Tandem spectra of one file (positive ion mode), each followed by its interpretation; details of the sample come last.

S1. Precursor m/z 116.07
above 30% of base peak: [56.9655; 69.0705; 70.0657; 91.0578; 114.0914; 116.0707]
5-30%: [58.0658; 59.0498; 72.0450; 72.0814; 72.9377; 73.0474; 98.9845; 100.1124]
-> Small ions: 72.0814 C4H10N+, 72.0450 C3H6NO+, 70.0657 C4H8N+, 69.0705 C5H9+, 59.0498 C3H7O+. Commonly read as 70.0657 (proline immonium), though other structures fit. It comes off at 6.5 min.

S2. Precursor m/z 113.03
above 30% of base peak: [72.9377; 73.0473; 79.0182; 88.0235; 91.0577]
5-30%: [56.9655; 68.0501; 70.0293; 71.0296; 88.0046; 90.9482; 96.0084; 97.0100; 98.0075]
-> Small ions: 68.0501 C4H6N+. It comes off at 5.7 min.

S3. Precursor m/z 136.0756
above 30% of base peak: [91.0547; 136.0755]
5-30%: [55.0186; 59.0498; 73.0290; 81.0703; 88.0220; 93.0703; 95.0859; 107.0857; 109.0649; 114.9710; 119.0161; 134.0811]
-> Small ions: 109.0649 C7H9O+, 93.0703 C7H9+, 91.0547 C7H7+, 81.0703 C6H9+, 59.0498 C3H7O+. Commonly read as 91.0547 (benzyl or tropylium), though other structures fit. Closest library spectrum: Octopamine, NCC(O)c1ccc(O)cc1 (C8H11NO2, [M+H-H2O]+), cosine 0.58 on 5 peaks; too weak to name it. It comes off at 2.4 min.

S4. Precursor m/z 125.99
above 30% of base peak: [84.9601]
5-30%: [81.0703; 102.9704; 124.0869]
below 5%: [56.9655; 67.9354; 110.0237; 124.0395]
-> No confident match or formula. It comes off at 2.1 min.

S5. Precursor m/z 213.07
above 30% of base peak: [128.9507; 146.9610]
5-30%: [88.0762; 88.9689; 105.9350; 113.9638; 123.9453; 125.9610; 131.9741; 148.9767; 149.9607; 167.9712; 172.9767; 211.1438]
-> Small ions: 88.0762 C4H10NO+. It comes off at 3.2 min.

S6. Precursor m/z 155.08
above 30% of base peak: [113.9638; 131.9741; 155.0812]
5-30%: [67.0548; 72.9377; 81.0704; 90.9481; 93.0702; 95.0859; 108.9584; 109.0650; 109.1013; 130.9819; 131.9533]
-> Small ions: 109.0650 C7H9O+, 81.0704 C6H9+. It comes off at 2.8 min.

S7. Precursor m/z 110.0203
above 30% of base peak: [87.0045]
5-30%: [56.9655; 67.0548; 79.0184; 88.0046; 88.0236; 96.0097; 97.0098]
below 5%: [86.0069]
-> Unassigned. It comes off at 2.2 min.

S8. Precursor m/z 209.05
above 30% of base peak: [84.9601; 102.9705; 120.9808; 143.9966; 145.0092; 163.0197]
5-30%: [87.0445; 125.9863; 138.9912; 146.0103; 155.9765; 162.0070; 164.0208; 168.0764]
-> Small ions: 87.0445 C4H7O2+. It comes off at 2.4 min.

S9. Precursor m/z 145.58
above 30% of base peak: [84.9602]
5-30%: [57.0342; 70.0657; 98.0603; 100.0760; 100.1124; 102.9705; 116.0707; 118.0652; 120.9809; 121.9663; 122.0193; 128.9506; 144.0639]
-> Unassigned. It comes off at 2.6 min.

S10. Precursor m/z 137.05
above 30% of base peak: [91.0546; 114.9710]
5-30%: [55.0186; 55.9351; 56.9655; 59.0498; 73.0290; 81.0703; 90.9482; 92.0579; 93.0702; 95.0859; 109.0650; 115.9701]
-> Unassigned. It comes off at 5.8 min.

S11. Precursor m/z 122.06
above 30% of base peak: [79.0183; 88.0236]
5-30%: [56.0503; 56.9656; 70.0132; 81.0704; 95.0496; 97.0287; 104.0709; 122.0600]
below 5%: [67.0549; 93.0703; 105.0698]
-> Small ions: 95.0496 C6H7O+, 79.0183 C5H3O+. It comes off at 2.1 min.

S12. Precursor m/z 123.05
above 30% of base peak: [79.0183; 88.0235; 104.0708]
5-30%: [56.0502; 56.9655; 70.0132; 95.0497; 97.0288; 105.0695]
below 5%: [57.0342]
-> Not annotated. It comes off at 6.9 min.

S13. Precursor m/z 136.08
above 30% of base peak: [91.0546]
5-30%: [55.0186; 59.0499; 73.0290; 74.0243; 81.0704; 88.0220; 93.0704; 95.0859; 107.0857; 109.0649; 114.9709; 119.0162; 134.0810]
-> No annotation. It comes off at 2.9 min.

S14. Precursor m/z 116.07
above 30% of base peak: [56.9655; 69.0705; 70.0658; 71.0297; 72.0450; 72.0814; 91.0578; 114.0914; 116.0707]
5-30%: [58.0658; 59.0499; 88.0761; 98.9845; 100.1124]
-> Small ions: 88.0761 C4H10NO+, 72.0814 C4H10N+, 72.0450 C3H6NO+, 70.0658 C4H8N+, 69.0705 C5H9+. Commonly read as 70.0658 (proline immonium), though other structures fit. It comes off at 3.2 min.

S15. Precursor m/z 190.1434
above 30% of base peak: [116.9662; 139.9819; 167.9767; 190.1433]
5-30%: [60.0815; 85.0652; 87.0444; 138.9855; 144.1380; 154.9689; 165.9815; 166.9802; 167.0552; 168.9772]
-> Small ions: 87.0444 C4H7O2+, 85.0652 C5H9O+. It comes off at 2.8 min.

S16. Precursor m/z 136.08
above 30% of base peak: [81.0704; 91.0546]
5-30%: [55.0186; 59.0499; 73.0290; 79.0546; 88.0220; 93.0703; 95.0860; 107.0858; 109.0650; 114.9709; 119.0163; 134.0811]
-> Unknown. It comes off at 2.2 min.

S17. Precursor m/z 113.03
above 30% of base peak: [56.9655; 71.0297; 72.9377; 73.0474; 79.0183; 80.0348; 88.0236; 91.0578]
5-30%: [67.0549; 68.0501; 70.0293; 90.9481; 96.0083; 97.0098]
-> Small ions: 68.0501 C4H6N+, 67.0549 C5H7+. It comes off at 2.4 min.

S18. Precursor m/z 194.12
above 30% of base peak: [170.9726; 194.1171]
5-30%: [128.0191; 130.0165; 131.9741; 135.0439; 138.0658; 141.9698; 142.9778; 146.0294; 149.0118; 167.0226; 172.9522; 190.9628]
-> No annotation. It comes off at 2.4 min.

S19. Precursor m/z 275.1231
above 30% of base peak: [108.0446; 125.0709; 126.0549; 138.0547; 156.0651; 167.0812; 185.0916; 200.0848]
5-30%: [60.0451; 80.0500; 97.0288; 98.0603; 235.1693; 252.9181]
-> Small ions: 126.0549 C6H8NO2+, 125.0709 C6H9N2O+, 108.0446 C6H6NO+, 98.0603 C5H8NO+, 97.0288 C5H5O2+, 80.0500 C5H6N+, 60.0451 C2H6NO+. It comes off at 3.7 min.

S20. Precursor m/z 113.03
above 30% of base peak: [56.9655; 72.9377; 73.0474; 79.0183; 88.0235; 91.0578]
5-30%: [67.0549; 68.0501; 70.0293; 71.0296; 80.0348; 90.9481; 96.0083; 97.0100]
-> Small ions: 68.0501 C4H6N+, 67.0549 C5H7+. It comes off at 3.2 min.

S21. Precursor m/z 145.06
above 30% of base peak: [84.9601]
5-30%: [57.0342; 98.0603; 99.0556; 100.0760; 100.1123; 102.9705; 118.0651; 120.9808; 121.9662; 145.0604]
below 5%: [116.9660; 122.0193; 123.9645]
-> Small ions: 99.0556 C4H7N2O+, 98.0603 C5H8NO+. It comes off at 3.8 min.

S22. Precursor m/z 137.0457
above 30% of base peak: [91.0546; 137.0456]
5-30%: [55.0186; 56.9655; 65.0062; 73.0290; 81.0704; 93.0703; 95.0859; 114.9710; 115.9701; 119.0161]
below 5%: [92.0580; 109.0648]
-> Small ions: 91.0546 C7H7+, 73.0290 C3H5O2+. Commonly read as 91.0546 (benzyl or tropylium), though other structures fit. It comes off at 3.7 min.

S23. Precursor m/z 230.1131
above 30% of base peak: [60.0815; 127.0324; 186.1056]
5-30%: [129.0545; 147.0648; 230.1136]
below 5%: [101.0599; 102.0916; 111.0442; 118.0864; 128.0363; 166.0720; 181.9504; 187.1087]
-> Small ions: 129.0545 C6H9O3+, 60.0815 C3H10N+. It comes off at 2.9 min.

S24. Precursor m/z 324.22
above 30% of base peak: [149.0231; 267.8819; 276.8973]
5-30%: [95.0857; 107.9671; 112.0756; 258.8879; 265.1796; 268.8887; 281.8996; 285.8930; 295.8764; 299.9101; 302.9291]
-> Small ions: 112.0756 C6H10NO+, 95.0857 C7H11+. It comes off at 5.3 min.

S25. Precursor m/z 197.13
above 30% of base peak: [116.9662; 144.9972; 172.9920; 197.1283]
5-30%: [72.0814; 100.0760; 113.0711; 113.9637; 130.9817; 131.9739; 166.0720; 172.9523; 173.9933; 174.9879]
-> Small ions: 113.0711 C5H9N2O+, 100.0760 C5H10NO+, 72.0814 C4H10N+. It comes off at 3.2 min.

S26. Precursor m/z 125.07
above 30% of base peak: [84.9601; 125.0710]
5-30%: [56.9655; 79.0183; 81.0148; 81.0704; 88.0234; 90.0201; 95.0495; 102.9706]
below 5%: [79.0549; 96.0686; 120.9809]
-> Small ions: 95.0495 C6H7O+, 81.0704 C6H9+, 79.0183 C5H3O+. It comes off at 2.6 min.

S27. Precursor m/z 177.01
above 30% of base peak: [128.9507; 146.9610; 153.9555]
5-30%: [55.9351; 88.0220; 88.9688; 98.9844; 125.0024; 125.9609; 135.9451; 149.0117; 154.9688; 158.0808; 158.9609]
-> Likely inorganic or metal-containing ion. Confidence 0.80. It comes off at 6.1 min.

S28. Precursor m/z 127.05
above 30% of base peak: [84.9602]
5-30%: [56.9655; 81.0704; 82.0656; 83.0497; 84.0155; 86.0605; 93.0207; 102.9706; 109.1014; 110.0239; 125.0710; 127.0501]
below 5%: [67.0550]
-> Small ions: 110.0239 C5H4NO2+, 83.0497 C5H7O+. It comes off at 2.2 min.

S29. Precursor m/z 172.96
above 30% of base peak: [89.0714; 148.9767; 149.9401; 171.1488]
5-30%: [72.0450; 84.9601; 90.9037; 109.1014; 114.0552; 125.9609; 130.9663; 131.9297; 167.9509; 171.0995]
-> Not annotated. It comes off at 3.0 min.

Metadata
Species: Nostoc punctiforme
Mass spectrometer: Q Exactive
Preparation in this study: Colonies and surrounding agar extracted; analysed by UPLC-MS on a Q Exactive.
Extract: colony and surrounding agar
Strain: ATCC 29133 (PCC 73102)
Genotype: wild type
Medium: BG11 agar (with nitrogen)
Data set: Nostoc punctiforme ATCC 29133
Accession: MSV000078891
